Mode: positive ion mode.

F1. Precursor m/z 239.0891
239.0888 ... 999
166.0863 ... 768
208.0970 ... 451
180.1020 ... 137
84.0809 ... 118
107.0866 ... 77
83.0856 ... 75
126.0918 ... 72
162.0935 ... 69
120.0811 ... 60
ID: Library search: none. Formula: undetermined. Low-mass fragments fit 120.0811 C8H10N+, 107.0866 C8H11+, 84.0809 C5H10N+, 83.0856 C6H11+. RT 146 s.

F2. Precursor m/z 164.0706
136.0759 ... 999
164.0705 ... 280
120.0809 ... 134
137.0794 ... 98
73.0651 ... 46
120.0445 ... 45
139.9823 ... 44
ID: [M+H-H2O]+ of C9H11NO3; a weak lead is Tyrosine, NC(Cc1ccc(O)cc1)C(=O)O or something close to it. Estimated probability 0.57. RT 146 s.
Structure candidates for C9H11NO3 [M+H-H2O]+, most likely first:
- Tyrosine, NC(Cc1ccc(O)cc1)C(=O)O, p=7%
- 3-Hydroxyphenylalanine, NC(Cc1cccc(O)c1)C(=O)O, p=3%
- something else, p=90%

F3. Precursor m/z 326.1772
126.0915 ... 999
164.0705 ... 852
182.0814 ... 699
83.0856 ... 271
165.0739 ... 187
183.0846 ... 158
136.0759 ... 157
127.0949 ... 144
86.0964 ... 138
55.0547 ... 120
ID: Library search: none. Formula candidates: C17H28NO3S+, score 0.37. Low-mass fragments fit 86.0964 C5H12N+, 83.0856 C6H11+, 55.0547 C4H7+. RT 147 s.

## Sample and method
Organism: Mus musculus
Mass spectrometer: Q Exactive
Study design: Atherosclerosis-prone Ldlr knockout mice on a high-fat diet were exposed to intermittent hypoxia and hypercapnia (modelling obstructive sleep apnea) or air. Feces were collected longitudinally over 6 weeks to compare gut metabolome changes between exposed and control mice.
Sample metadata: treatment: air (control); medium: high-fat diet; material: feces; method: RPLC positive mode Q Exactive; genotype: Ldlr knockout; health: healthy; time: age 10.5 weeks
Dataset: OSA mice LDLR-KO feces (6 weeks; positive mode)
